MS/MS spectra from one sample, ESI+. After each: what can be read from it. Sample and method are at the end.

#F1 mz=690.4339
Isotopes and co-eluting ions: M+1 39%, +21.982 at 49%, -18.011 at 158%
184.0732|1.00 C5H15NO4P+
690.4332|0.04 precursor
Annotation: Tentatively the lipid PS 29:2 (C35H64NO10P, [M+H]+). Confidence 0.56. Elutes at 219 s. CE 30.

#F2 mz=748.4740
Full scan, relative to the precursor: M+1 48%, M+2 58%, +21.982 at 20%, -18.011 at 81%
184.0732|1.00 C5H15NO4P+
185.0768|0.04
Annotation: Tentatively the lipid PC 30:3;O3 (C38H70NO11P, [M+H]+). Confidence 0.59. Elutes at 220 s. CE 30.

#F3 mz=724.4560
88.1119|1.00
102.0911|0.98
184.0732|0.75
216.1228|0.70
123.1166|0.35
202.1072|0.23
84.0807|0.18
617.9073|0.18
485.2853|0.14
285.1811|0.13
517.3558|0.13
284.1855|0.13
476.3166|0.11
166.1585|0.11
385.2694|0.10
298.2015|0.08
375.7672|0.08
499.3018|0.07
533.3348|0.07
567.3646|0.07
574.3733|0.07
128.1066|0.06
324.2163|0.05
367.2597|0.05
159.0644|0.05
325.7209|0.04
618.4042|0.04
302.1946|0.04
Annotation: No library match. Formula: undetermined. Small ions: 166.1585 C11H20N+, 128.1066 C7H14NO+, 123.1166 C9H15+, 102.0911 C5H12NO+, 88.1119 C5H14N+, 84.0807 C5H10N+. The spectrum may be mixed. Elutes at 219 s. CE 30.

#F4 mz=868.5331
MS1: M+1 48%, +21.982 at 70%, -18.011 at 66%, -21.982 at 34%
184.0732|1.00 C5H15NO4P+
868.5329|0.04 precursor
Annotation: Tentative composition C46H79NO12P+. Confidence 0.69. Elutes at 222 s. CE 30.

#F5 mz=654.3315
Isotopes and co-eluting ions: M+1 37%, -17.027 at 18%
581.2427|1.00 C29H43O8P2+
637.3051|0.53 C33H51O8P2+
525.1802|0.26 C25H35O8P2+
393.0864|0.07 C15H23O8P2+
582.2458|0.07
638.3079|0.05
337.0236|0.04 C11H15O8P2+
Annotation: Tentatively CC(C)(C)c1ccc(OP2(=O)OCC3(CO2)COP(=O)(Oc2ccc(C(C)(C)C)cc2C(C)(C)C)OC3)c(C(C)(C)C)c1 or a related isomer (C33H50O8P2, [M+NH4]+). This scan alone may not settle the call. Confidence 0.51. Elutes at 221 s. CE 30.
Ranked candidates for C33H50O8P2 [M+NH4]+: CC(C)(C)c1ccc(OP2(=O)OCC3(CO2)COP(=O)(Oc2ccc(C(C)(C)C)cc2C(C)(C)C)OC3)c(C(C)(C)C)c1 0.36 | CC(C)(C)c1cccc(C(C)(C)C)c1OP1(=O)OCC2(CO1)COP(=O)(Oc1c(C(C)(C)C)cccc1C(C)(C)C)OC2 (in silico) 0.05 | not listed 0.59

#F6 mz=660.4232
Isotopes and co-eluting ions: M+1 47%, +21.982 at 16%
184.0733|1.00 C5H15NO4P+
660.4185|0.06 precursor
Annotation: Tentatively the lipid PS 28:1 (C34H64NO10P, [M+H-H2O]+). This scan alone may not settle the call. Confidence 0.65. Elutes at 222 s. CE 30.

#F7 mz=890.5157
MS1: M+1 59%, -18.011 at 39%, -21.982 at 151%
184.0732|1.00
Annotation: Tentative composition C46H78NNaO12P+. This ion alone may not settle the call. Confidence 0.60. Elutes at 220 s. CE 30.

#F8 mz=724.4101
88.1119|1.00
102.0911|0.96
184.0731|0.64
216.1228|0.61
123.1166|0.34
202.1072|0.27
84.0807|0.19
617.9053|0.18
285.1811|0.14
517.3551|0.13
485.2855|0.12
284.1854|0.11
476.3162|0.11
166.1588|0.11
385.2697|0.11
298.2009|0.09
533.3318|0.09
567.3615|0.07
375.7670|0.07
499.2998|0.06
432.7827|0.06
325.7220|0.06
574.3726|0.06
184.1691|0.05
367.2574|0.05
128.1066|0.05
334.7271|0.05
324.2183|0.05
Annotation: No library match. Formula: undetermined. Small ions: 166.1588 C11H20N+, 128.1066 C7H14NO+, 123.1166 C9H15+, 102.0911 C5H12NO+, 88.1119 C5H14N+, 84.0807 C5H10N+. The spectrum may be mixed. Elutes at 220 s. CE 30.

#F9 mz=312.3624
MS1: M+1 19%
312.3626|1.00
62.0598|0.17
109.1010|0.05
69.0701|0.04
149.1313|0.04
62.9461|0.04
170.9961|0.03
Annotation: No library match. Formula: undetermined. Small ions: 109.1010 C8H13+, 69.0701 C5H9+, 62.0598 C2H8NO+. Elutes at 221 s. CE 30.

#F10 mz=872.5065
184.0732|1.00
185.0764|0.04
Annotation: Tentative composition C46H76NNaO11P+. This ion alone may not settle the call. Confidence 0.69. The spectrum may be mixed. Elutes at 218 s. CE 30.

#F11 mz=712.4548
184.0733|1.00 C5H15NO4P+
216.1228|0.33 C10H18NO4+
123.1166|0.26 C9H15+
360.1648|0.22
202.1078|0.18 C9H16NO4+
159.0653|0.09 C7H11O4+
285.1826|0.09 C12H30O5P+
84.0808|0.08 C5H10N+
284.1861|0.07
284.6851|0.07
166.1587|0.07 C11H20N+
391.7406|0.06
485.2892|0.06
298.2007|0.06 C16H28NO4+
605.3547|0.05
533.3352|0.05
529.3514|0.04 C32H49O6+
605.8556|0.04
463.7672|0.04
81.0698|0.04
325.7233|0.03
217.1253|0.03
86.0965|0.03
653.3298|0.03
699.4071|0.03
504.8079|0.03
392.2476|0.03
Annotation: Tentatively the lipid PS O-32:5 (C38H66NO9P, [M+H]+). Confidence 0.54. The spectrum may be mixed. Elutes at 219 s. CE 30.

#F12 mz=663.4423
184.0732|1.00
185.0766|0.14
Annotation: Tentatively the lipid PS O-28:2 (C34H64NO9P, [M+H]+). The selected precursor is its M+1 isotope peak. Confidence 0.69. The spectrum may be mixed. Elutes at 219 s. CE 30.

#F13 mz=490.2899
447.2484|1.00 C20H41NaO7P+
88.1119|0.25 C5H14N+
429.2397|0.15
303.2338|0.13
166.1288|0.11
466.4883|0.10
439.2242|0.10
271.0061|0.09
Annotation: Tentatively the lipid LPE 17:0 (C22H46NO7P, [M+Na]+). This scan alone may not settle the call. Confidence 0.66. The spectrum may be mixed. Elutes at 219 s. CE 30.

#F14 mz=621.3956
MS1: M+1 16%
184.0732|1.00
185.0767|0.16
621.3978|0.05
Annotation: Tentative composition C31H59NO9P+. Elutes at 220 s. CE 30.

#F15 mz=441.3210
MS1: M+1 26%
85.0281|1.00 C4H5O2+
159.0650|0.79 C7H11O4+
381.2992|0.59 C23H41O4+
95.0854|0.38 C7H11+
265.2519|0.37 C18H33O+
109.1010|0.27 C8H13+
97.1011|0.23 C7H13+
83.0854|0.22 C6H11+
135.1170|0.21 C10H15+
60.0807|0.20
121.1007|0.19 C9H13+
247.2432|0.19
81.0699|0.17 C6H9+
86.0317|0.15
69.0696|0.14 C5H9+
117.0547|0.14 C5H9O3+
111.1166|0.11 C8H15+
57.0698|0.10 C4H9+
149.1318|0.10 C11H17+
137.1327|0.10 C10H17+
123.1173|0.08 C9H15+
71.0854|0.07 C5H11+
163.1474|0.07 C12H19+
99.0804|0.06 C6H11O+
193.9634|0.06
180.1643|0.06
202.0764|0.05
Annotation: C25H45O6+; most likely C25H44O6 as [M+H]+. No structure assigned. Likely class: Glycerolipids. Confidence 0.93. Elutes at 222 s. CE 30.

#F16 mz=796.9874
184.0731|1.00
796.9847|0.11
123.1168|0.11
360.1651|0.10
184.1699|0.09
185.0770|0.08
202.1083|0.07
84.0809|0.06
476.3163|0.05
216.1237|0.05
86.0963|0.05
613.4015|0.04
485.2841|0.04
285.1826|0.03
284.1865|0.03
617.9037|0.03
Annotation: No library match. Formula: undetermined. Small ions: 123.1168 C9H15+, 84.0809 C5H10N+. The spectrum may be mixed. Elutes at 219 s. CE 30.

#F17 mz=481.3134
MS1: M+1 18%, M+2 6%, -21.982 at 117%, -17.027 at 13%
481.3137|1.00 precursor
421.2927|0.48 C23H42NaO5+
365.2658|0.04 C20H38NaO4+
64.9931|0.03
Annotation: C25H46NaO7+; most likely C25H46O7 as [M+Na]+. No structure assigned. This scan alone may not settle the call. Confidence 0.92. Elutes at 222 s. CE 30.

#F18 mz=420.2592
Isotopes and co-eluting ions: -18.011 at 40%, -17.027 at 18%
171.1378|1.00 C10H19O2+
184.0735|0.21 C9H12O4+•
113.0596|0.20 C6H9O2+
298.2884|0.15
99.0440|0.13 C5H7O2+
185.2255|0.12 C13H29+
54.8934|0.11
Annotation: Tentative composition C20H38NO8+. This scan alone may not settle the call. Confidence 0.75. Elutes at 221 s. CE 30.

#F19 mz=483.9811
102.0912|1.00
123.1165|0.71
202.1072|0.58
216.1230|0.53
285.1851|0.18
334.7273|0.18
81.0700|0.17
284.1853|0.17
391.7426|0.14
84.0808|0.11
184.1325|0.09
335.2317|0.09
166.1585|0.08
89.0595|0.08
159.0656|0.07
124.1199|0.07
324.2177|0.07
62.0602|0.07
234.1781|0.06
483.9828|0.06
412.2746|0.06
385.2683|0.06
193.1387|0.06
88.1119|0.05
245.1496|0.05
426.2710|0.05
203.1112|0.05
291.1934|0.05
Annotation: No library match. Formula: undetermined. Small ions: 166.1585 C11H20N+, 123.1165 C9H15+, 102.0912 C5H12NO+, 89.0595 C4H9O2+, 88.1119 C5H14N+, 84.0808 C5H10N+, 81.0700 C6H9+, 62.0602 C2H8NO+. The spectrum may be mixed. Elutes at 218 s. CE 30.

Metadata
Organism: Caenorhabditis elegans
Acquired on: Thermo Orbitrap ID-X Tribrid
Study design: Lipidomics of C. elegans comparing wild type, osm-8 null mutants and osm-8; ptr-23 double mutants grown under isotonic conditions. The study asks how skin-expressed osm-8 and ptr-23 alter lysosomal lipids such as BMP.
Medium: NGM plates with OP50, 51 mM NaCl
Material: whole worms (day 1 adults)
Genotype: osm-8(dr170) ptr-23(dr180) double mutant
Method: positive mode lipidomics, C18
Time: day 1 adult
Project: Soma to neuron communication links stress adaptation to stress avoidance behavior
